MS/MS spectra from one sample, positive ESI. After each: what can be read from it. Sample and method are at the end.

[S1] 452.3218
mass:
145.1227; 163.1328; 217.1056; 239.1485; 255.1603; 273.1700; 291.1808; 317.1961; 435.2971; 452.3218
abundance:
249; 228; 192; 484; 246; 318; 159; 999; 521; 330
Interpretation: Tentative composition C22H46NO8+. Elutes at 1192 s.

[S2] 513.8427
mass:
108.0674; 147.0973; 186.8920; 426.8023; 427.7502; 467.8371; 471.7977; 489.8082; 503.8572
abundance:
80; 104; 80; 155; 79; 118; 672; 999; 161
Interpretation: Reads as inorganic or metal-containing ion. Elutes at 1192 s.

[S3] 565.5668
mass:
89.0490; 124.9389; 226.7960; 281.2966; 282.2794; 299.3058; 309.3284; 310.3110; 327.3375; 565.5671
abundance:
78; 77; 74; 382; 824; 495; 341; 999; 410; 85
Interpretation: The ion is C36H73N2O2+. Elutes at 1193 s.

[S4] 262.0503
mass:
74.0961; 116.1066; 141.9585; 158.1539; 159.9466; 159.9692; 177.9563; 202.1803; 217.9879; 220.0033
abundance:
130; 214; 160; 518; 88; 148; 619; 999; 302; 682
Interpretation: Precursor loses C3H6 to 220.0033. Elutes at 1193 s.

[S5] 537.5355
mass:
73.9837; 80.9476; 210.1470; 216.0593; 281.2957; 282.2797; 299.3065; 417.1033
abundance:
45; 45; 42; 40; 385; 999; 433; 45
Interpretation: The ion is C34H69N2O2+. Elutes at 1193 s.

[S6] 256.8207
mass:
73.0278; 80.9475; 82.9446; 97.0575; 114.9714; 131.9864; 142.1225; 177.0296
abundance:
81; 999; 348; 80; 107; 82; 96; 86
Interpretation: Reads as inorganic or metal-containing ion. Elutes at 1193 s.

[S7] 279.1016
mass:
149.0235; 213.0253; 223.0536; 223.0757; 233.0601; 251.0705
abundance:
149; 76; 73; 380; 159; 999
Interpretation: Tentative composition C18H15O3+. Elutes at 1193 s.
Assigned peaks: 149.0235 = C8H5O3+; 223.0757 = C15H11O2+; 233.0601 = C16H9O2+; 251.0705 = C16H11O3+

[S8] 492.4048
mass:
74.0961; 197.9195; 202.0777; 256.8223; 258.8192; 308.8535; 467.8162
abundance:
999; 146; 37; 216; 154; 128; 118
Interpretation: Low-mass fragments fit 74.0961 C4H12N+. Candidate ion formulas, none certain: C30H54NO4+ (38% of fragment height). Elutes at 1194 s.

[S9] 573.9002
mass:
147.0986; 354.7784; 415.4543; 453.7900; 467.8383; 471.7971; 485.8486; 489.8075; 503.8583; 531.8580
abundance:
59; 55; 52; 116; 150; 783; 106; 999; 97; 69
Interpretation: Reads as inorganic or metal-containing ion. Elutes at 1194 s.

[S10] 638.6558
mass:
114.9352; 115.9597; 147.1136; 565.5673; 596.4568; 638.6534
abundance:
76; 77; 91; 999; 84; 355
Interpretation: Reads as inorganic or metal-containing ion. Elutes at 1195 s.

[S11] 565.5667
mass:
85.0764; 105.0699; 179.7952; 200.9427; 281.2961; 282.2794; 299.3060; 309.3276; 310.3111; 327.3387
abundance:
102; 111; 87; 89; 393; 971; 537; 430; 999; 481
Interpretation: The ion is C36H73N2O2+. Elutes at 1195 s.

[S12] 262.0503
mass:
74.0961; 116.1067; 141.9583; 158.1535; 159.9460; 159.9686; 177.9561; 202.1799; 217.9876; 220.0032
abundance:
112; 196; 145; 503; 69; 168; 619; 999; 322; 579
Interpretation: Precursor loses C3H6 to 220.0032. Elutes at 1196 s.

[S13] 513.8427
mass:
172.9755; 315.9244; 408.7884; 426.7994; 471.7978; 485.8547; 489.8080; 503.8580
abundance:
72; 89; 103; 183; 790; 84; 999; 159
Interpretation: Reads as inorganic or metal-containing ion. Elutes at 1196 s.

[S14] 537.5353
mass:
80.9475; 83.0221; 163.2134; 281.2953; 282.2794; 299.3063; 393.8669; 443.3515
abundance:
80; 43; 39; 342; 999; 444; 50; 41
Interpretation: [M+H]+ of C34H68N2O2; probably N-[2-(hexadecanoylamino)ethyl]hexadecanamide, CCCCCCCCCCCCCCCC(=O)NCCNC(=O)CCCCCCCCCCCCCCC or a near isomer. Likely class: Fatty Acyls. Elutes at 1196 s.
Chance of each structure for C34H68N2O2 [M+H]+: N-[2-(hexadecanoylamino)ethyl]hexadecanamide, CCCCCCCCCCCCCCCC(=O)NCCNC(=O)CCCCCCCCCCCCCCC, p=0.72; 2-hexyl-N-[2-(2-hexyldecanoylamino)ethyl]decanamide, CCCCCCCCC(CCCCCC)C(=O)NCCNC(=O)C(CCCCCC)CCCCCCCC, p=0.04; other, p=0.24
Assigned peaks: 281.2953 = C18H37N2+; 282.2794 = C18H36NO+

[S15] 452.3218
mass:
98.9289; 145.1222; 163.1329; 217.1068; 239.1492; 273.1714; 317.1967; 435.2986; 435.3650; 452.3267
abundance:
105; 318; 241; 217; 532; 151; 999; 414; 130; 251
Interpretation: Tentative composition C22H46NO8+. Elutes at 1196 s.

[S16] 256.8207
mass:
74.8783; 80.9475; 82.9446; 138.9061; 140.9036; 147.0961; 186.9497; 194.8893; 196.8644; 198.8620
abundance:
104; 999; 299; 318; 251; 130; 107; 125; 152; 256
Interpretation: Reads as inorganic or metal-containing ion. Elutes at 1197 s.

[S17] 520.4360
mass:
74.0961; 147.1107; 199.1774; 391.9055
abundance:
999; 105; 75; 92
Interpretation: Low-mass fragments fit 74.0961 C4H12N+. Candidate ion formulas, none certain: C32H58NO4+ (56% of fragment height). Elutes at 1197 s.

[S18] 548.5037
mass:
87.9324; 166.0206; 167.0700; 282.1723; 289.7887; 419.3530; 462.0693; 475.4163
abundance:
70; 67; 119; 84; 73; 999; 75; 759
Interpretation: The ion is C35H66NO3+. A better scan would help confirm this. Elutes at 1197 s.

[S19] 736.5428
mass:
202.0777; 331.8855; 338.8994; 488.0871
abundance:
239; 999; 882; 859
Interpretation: Tentative composition C51H71NNaO+. Much of the strong signal is not assigned to this ion. Elutes at 1197 s.

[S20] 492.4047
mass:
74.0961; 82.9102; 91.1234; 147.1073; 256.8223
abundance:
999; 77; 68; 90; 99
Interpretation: Low-mass fragments fit 74.0961 C4H12N+. Candidate ion formulas, none certain: C30H54NO4+ (50% of fragment height). Top candidate: [M+H]+ of C30H53NO4. Elutes at 1197 s.

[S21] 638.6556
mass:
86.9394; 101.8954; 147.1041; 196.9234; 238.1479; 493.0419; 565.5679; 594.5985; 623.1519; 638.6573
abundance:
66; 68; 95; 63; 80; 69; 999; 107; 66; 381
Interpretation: Reads as inorganic or metal-containing ion. Elutes at 1198 s.

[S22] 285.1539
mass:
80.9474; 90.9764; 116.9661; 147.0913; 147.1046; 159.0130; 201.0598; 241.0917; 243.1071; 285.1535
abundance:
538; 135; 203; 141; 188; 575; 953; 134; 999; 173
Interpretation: Precursor loses C3H6 to 243.1071. Low-mass fragments fit 147.0913 C9H11N2+. Elutes at 1198 s.

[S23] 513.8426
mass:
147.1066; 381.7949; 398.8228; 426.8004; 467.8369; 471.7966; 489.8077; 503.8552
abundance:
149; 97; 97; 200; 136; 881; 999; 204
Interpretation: Reads as inorganic or metal-containing ion. Elutes at 1198 s.

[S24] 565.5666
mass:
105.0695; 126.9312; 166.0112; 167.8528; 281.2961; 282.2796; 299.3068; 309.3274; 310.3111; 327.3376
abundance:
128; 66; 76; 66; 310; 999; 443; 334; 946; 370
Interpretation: The ion is C36H73N2O2+. Elutes at 1199 s.

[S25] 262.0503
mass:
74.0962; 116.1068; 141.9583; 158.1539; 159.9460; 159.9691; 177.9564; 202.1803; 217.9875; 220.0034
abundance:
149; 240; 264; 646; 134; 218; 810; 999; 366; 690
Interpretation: Precursor loses C3H6 to 220.0034. Elutes at 1199 s.

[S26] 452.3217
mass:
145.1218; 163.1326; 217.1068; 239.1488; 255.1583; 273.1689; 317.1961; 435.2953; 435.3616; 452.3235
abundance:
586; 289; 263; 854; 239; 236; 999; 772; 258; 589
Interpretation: Tentative composition C22H46NO8+. Elutes at 1199 s.
Assigned peaks: 145.1218 = C8H17O2+; 163.1326 = C8H19O3+; 217.1068 = C10H17O5+; 239.1488 = C10H23O6+; 435.2953 = C22H43O8+; 452.3235 = C22H46NO8+ (precursor)

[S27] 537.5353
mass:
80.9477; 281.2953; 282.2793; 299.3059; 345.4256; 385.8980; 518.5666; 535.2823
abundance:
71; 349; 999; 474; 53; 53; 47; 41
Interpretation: [M+H]+ of C34H68N2O2; probably N-[2-(hexadecanoylamino)ethyl]hexadecanamide, CCCCCCCCCCCCCCCC(=O)NCCNC(=O)CCCCCCCCCCCCCCC or a near isomer. Likely class: Fatty Acyls. Elutes at 1199 s.
Chance of each structure for C34H68N2O2 [M+H]+: N-[2-(hexadecanoylamino)ethyl]hexadecanamide, CCCCCCCCCCCCCCCC(=O)NCCNC(=O)CCCCCCCCCCCCCCC, p=0.72; 2-hexyl-N-[2-(2-hexyldecanoylamino)ethyl]decanamide, CCCCCCCCC(CCCCCC)C(=O)NCCNC(=O)C(CCCCCC)CCCCCCCC, p=0.04; other, p=0.24
Assigned peaks: 281.2953 = C18H37N2+; 282.2793 = C18H36NO+; 299.3059 = C18H39N2O+

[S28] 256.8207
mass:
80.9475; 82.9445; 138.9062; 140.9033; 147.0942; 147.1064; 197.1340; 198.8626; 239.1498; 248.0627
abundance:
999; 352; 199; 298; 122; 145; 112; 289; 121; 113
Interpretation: Reads as inorganic or metal-containing ion. Elutes at 1199 s.

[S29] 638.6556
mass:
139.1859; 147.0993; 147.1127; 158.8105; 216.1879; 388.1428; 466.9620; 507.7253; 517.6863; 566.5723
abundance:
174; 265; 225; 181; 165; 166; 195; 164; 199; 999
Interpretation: Reads as inorganic or metal-containing ion. A better scan would help confirm this. Elutes at 1199 s.

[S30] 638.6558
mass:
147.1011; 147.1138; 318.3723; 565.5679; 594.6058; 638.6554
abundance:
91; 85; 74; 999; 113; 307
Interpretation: Reads as inorganic or metal-containing ion. Elutes at 1201 s.

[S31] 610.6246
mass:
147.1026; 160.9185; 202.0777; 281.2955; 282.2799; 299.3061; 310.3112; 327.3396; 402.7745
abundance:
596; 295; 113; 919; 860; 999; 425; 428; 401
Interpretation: Reads as inorganic or metal-containing ion. A better scan would help confirm this. Elutes at 1201 s.

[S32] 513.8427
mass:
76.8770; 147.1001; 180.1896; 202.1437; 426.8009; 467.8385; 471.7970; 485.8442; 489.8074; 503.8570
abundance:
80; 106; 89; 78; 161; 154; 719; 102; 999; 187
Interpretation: Reads as inorganic or metal-containing ion. Elutes at 1201 s.

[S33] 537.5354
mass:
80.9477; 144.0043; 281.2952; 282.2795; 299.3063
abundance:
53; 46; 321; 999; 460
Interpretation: [M+H]+ of C34H68N2O2; probably N-[2-(hexadecanoylamino)ethyl]hexadecanamide, CCCCCCCCCCCCCCCC(=O)NCCNC(=O)CCCCCCCCCCCCCCC or a near isomer. Likely class: Fatty Acyls. Elutes at 1202 s.
Chance of each structure for C34H68N2O2 [M+H]+: N-[2-(hexadecanoylamino)ethyl]hexadecanamide, CCCCCCCCCCCCCCCC(=O)NCCNC(=O)CCCCCCCCCCCCCCC, p=0.72; 2-hexyl-N-[2-(2-hexyldecanoylamino)ethyl]decanamide, CCCCCCCCC(CCCCCC)C(=O)NCCNC(=O)C(CCCCCC)CCCCCCCC, p=0.04; other, p=0.24
Assigned peaks: 281.2952 = C18H37N2+; 282.2795 = C18H36NO+

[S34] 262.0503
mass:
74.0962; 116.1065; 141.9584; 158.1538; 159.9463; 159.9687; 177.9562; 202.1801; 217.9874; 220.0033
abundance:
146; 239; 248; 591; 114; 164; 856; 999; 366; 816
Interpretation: Precursor loses C3H6 to 220.0033. Elutes at 1202 s.

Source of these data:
MS platform: Orbitrap ID-X
Preparation in this study: Reverse phase Acquity HSS T3 column (2.1x150 mm, 1.8 um), ACN/water and IPA/ACN with ammonium formate and formic acid, 23 min gradient; Orbitrap ID-X, positive mode, MSn with ion trap MS3.
This injection: run type: pooled QC; method: reverse phase, positive mode, MS/MS without DDA, Orbitrap ID-X
Study: Komagataella phaffii lipids RP IDX
MassIVE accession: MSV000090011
